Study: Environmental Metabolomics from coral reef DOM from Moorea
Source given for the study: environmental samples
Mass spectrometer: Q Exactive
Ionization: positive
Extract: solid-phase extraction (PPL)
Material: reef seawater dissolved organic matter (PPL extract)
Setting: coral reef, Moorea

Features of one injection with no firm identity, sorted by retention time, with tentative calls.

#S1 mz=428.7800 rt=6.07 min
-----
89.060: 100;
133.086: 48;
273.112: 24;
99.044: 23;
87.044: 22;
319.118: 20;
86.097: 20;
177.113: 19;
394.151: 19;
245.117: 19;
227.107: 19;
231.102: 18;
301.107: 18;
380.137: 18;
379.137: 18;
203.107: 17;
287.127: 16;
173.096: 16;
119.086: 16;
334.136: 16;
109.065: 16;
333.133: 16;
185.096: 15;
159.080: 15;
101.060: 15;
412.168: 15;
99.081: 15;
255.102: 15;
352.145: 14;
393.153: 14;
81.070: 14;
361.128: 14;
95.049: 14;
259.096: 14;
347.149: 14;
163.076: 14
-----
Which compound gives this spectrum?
Small ions: 173.096 C12H13O+, 133.086 C6H13O3+, 119.086 C9H11+, 109.065 C7H9O+, 101.060 C5H9O2+, 99.081 C6H11O+, 99.044 C5H7O2+, 95.049 C6H7O+, 89.060 C4H9O2+, 87.044 C4H7O2+, 86.097 C5H12N+, 81.070 C6H9+. No confident formula. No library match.

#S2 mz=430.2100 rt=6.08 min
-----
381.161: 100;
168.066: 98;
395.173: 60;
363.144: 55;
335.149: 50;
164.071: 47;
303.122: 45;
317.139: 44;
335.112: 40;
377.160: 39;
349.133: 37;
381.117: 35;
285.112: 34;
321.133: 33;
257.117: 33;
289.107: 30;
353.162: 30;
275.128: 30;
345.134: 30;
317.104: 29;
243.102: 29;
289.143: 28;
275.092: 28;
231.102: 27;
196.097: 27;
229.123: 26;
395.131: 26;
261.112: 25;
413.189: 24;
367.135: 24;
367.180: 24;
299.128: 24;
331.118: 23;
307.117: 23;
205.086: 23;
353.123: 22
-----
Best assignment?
Neutral losses: H2O + NH3 to 395.173. Small ions: 168.066 C8H10NO3+. No confident formula. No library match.

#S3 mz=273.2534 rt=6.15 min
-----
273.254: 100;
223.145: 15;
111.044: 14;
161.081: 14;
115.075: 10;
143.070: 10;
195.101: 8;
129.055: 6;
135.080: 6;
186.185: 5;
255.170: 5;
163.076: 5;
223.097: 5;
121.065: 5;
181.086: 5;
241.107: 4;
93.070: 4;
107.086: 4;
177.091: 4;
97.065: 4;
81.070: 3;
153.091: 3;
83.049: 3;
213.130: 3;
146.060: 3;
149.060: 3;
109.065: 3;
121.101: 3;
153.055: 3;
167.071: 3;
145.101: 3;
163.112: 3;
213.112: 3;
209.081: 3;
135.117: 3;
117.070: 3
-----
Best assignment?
Small ions: 115.075 C6H11O2+. No confident formula. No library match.

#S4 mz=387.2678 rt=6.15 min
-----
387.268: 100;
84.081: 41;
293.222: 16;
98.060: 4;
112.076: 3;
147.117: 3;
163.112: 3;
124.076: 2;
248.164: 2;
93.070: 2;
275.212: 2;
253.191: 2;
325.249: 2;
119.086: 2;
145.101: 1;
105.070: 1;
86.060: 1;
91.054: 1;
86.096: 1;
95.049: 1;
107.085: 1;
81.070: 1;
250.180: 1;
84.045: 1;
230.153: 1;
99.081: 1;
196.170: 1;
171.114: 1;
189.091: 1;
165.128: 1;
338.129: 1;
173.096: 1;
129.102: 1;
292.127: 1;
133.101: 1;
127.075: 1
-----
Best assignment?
Formula candidates: C20H39N2O3S+ (score 0.58, explains 96%). If right, neutral C20H38N2O3S, [M+H]+. Assuming C20H39N2O3S+: main product ions: 293.222 C17H29N2O2+, 275.212 C17H27N2O+, 253.191 C14H25N2O2+, 163.112 C11H15O+, 147.117 C11H15+, 124.076 C7H10NO+, 112.076 C6H10NO+, 98.060 C5H8NO+, 93.070 C7H9+, 84.081 C5H10N+. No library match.

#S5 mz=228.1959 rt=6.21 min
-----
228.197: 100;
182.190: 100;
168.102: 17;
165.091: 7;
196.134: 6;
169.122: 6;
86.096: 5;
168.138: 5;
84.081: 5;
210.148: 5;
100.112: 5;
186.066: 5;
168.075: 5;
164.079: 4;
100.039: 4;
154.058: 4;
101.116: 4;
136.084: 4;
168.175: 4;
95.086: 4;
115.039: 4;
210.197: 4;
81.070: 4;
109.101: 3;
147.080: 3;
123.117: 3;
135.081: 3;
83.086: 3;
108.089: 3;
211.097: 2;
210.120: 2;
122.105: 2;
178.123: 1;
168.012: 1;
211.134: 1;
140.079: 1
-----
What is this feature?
C13H26NO2+; most likely C13H25NO2 as [M+H]+. No structure assigned. (p = 0.89).
Peaks:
84.081: C5H10N+ (C8H16O2 lost)
86.096: C5H12N+ (C8H14O2 lost)
100.039: C4H6NO2+ (C9H20 lost)
100.112: C6H14N+ (C7H12O2 lost)
168.138: C10H18NO+ (C3H8O lost)
169.122: C10H17O2+ (C3H9N lost)
182.190: C12H24N+ (CH2O2 lost)
228.197: C13H26NO2+ (precursor)

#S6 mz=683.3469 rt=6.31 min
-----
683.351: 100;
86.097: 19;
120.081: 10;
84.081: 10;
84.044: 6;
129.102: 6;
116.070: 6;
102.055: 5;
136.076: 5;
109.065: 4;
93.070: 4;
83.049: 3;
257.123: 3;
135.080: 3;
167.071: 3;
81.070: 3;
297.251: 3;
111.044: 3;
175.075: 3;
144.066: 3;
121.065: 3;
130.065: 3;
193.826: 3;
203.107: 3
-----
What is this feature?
Small ions: 167.071 C9H11O3+, 144.066 C6H10NO3+, 136.076 C8H10NO+, 130.065 C9H8N+, 129.102 C6H13N2O+, 120.081 C8H10N+, 116.070 C5H10NO2+, 111.044 C6H7O2+, 109.065 C7H9O+, 102.055 C4H8NO2+, 93.070 C7H9+, 86.097 C5H12N+, 84.081 C5H10N+, 84.044 C4H6NO+, 83.049 C5H7O+, 81.070 C6H9+. No confident formula. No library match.

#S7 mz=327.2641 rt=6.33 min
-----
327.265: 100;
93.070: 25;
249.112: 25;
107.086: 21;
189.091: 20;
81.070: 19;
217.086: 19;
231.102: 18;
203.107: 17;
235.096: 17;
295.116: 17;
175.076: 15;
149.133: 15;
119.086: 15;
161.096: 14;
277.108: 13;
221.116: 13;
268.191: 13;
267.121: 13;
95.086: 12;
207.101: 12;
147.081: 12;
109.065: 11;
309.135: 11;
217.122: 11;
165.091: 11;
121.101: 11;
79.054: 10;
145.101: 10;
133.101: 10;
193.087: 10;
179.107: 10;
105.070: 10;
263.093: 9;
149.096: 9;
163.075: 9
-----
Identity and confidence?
Ion formula probably C18H35N2O3+. This scan alone may not settle the call. (p = 0.82).
Peaks:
79.054: C6H7+
81.070: C6H9+
93.070: C7H9+
95.086: C7H11+
105.070: C8H9+
107.086: C8H11+
109.065: C7H9O+
119.086: C9H11+
121.101: C9H13+
133.101: C10H13+ (C8H22N2O3 lost)
145.101: C11H13+ (C7H22N2O3 lost)
147.081: C10H11O+ (C8H24N2O2 lost)
149.096: C10H13O+ (C8H22N2O2 lost)
149.133: C11H17+ (C7H18N2O3 lost)
161.096: C11H13O+ (C7H22N2O2 lost)
163.075: C10H11O2+ (C8H24N2O lost)
165.091: C10H13O2+ (C8H22N2O lost)
175.076: C11H11O2+ (C7H24N2O lost)
179.107: C11H15O2+ (C7H20N2O lost)
268.191: C15H26NO3+ (C3H9N lost)
327.265: C18H35N2O3+ (precursor)

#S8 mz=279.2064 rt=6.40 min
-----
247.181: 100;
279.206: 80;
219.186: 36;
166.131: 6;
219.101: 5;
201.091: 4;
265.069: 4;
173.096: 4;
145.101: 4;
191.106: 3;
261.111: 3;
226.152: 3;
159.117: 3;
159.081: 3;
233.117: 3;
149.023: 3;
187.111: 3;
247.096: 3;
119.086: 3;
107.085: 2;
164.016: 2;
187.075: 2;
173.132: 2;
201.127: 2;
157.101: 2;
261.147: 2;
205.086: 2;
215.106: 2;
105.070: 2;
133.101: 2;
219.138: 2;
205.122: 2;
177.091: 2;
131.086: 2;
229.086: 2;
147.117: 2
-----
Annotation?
Neutral losses: CH4O to 247.181, C2H4O2 to 219.186. Formula candidates: C16H27N2O2+ (score 0.21, explains 46%). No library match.

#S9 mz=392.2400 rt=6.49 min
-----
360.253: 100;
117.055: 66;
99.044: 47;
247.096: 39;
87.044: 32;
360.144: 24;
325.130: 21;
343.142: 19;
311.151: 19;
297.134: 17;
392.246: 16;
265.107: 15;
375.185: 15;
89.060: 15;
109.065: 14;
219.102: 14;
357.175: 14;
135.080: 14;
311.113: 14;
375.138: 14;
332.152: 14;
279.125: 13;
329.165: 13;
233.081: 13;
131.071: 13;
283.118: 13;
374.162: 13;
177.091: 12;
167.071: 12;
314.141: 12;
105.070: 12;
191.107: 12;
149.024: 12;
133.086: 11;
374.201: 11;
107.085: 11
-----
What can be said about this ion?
Small ions: 167.071 C9H11O3+, 135.080 C9H11O+, 133.086 C6H13O3+, 131.071 C6H11O3+, 117.055 C5H9O3+, 109.065 C7H9O+, 107.085 C8H11+, 105.070 C8H9+, 99.044 C5H7O2+, 89.060 C4H9O2+, 87.044 C4H7O2+. No confident formula. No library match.

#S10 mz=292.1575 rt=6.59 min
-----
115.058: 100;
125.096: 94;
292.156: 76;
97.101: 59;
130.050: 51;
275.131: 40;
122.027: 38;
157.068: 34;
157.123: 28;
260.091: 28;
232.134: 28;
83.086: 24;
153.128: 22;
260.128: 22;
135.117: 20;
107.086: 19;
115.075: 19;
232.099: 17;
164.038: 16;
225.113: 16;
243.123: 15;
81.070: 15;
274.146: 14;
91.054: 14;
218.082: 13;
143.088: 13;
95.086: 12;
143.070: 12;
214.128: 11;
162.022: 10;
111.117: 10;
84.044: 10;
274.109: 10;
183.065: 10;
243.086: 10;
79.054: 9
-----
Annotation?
C13H26NO4S+; most likely C13H25NO4S as [M+H]+. No structure assigned. This scan alone may not settle the call. (p = 0.89).
Chance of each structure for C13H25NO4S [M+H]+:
CCCCCCCC(CC(=O)O)SCC(N)C(=O)O (in silico): 0.13
something else: 0.87
Peaks:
79.054: C6H7+
81.070: C6H9+
83.086: C6H11+
84.044: C4H6NO+
91.054: C7H7+
95.086: C7H11+ (C6H15NO4S lost)
97.101: C7H13+ (C6H13NO4S lost)
107.086: C8H11+ (C5H15NO4S lost)
111.117: C8H15+ (C5H11NO4S lost)
115.058: C6H11S+ (C7H15NO4 lost)
115.075: C6H11O2+ (C7H15NO2S lost)
122.027: C3H8NO2S+ (C10H18O2 lost)
125.096: C8H13O+ (C5H13NO3S lost)
130.050: C5H8NO3+ (C8H18OS lost)
135.117: C10H15+ (C3H11NO4S lost)
143.070: C7H11O3+ (C6H15NOS lost)
143.088: C8H15S+ (C5H11NO4 lost)
153.128: C10H17O+ (C3H9NO3S lost)
157.068: C8H13OS+ (C5H13NO3 lost)
157.123: C9H17O2+ (C4H9NO2S lost)
162.022: C5H8NO3S+ (C8H18O lost)
164.038: C5H10NO3S+ (C8H16O lost)
275.131: C13H23O4S+ (NH3 lost)
292.156: C13H26NO4S+ (precursor)

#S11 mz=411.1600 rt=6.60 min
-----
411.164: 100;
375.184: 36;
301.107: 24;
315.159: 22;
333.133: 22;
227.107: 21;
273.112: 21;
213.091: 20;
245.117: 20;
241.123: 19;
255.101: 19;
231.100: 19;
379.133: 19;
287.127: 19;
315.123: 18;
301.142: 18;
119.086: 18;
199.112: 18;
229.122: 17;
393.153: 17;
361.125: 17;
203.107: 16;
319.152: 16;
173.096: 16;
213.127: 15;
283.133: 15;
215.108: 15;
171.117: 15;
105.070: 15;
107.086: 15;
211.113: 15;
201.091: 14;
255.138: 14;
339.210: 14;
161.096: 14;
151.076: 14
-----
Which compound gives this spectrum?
Reads as calcium adduct ion (CaC15H33NO7S+). (p = 0.64)

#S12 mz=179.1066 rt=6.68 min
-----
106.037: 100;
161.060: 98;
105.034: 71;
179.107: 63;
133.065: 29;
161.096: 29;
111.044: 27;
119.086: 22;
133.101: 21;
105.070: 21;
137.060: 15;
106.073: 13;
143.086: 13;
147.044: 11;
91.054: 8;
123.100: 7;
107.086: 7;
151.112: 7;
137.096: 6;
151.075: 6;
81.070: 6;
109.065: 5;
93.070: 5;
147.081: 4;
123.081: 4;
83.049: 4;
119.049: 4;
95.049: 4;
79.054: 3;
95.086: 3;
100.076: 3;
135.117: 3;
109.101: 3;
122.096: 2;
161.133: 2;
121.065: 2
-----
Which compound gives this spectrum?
C11H15O2+; most likely C11H14O2 as [M+H]+. No structure assigned. (p = 0.86).
Peaks:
81.070: C6H9+ (C5H6O2 lost)
91.054: C7H7+ (C4H8O2 lost)
93.070: C7H9+ (C4H6O2 lost)
105.034: C7H5O+ (C4H10O lost)
105.070: C8H9+ (C3H6O2 lost)
107.086: C8H11+ (C3H4O2 lost)
109.065: C7H9O+ (C4H6O lost)
111.044: C6H7O2+ (C5H8 lost)
119.086: C9H11+ (C2H4O2 lost)
123.081: C8H11O+ (C3H4O lost)
133.065: C9H9O+ (C2H6O lost)
133.101: C10H13+ (CH2O2 lost)
137.060: C8H9O2+ (C3H6 lost)
137.096: C9H13O+ (C2H2O lost)
143.086: C11H11+ (2 H2O lost)
147.081: C10H11O+ (CH4O lost)
151.075: C9H11O2+ (C2H4 lost)
151.112: C10H15O+ (CO lost)
161.096: C11H13O+ (H2O lost)
179.107: C11H15O2+ (precursor)

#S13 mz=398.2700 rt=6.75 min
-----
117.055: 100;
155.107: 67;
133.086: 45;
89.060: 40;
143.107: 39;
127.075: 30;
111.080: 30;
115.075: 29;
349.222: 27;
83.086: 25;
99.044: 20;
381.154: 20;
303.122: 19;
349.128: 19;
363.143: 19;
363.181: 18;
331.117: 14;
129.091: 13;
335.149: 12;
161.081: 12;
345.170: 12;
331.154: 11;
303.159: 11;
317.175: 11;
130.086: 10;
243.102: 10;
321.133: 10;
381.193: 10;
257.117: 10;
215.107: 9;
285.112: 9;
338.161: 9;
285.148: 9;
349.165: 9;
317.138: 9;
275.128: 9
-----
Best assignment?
Small ions: 161.081 C7H13O4+, 155.107 C9H15O2+, 143.107 C8H15O2+, 133.086 C6H13O3+, 130.086 C6H12NO2+, 129.091 C7H13O2+, 127.075 C7H11O2+, 117.055 C5H9O3+, 115.075 C6H11O2+, 111.080 C7H11O+, 99.044 C5H7O2+, 89.060 C4H9O2+, 83.086 C6H11+. No confident formula. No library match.

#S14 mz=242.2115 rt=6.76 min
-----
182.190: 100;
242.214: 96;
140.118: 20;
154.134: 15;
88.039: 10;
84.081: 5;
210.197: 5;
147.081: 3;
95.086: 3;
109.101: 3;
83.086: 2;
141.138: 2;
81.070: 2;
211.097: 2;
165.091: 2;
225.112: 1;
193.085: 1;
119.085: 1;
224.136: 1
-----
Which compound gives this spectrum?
Neutral losses: C2H4O2 to 182.190. Formula candidates: C14H28NO2+ (score 0.54, explains 53%). Assuming C14H28NO2+: fragments: 182.190 C12H24N+, 88.039 C3H6NO2+, 84.081 C5H10N+. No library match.

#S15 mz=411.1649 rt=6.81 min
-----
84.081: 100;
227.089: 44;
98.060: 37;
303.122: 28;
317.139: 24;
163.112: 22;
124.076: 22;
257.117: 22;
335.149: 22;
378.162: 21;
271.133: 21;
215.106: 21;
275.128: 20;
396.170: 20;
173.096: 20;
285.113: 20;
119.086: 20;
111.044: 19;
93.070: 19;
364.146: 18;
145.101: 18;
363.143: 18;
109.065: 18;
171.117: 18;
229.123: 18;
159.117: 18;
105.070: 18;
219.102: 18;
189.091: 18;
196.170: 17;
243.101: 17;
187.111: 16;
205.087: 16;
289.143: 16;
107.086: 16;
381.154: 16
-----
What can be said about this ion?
Neutral losses: CH2O to 381.154. Small ions: 171.117 C13H15+, 163.112 C11H15O+, 159.117 C12H15+, 145.101 C11H13+, 124.076 C7H10NO+, 119.086 C9H11+, 111.044 C6H7O2+, 109.065 C7H9O+, 107.086 C8H11+, 105.070 C8H9+, 98.060 C5H8NO+, 93.070 C7H9+, 84.081 C5H10N+. No confident formula. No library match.
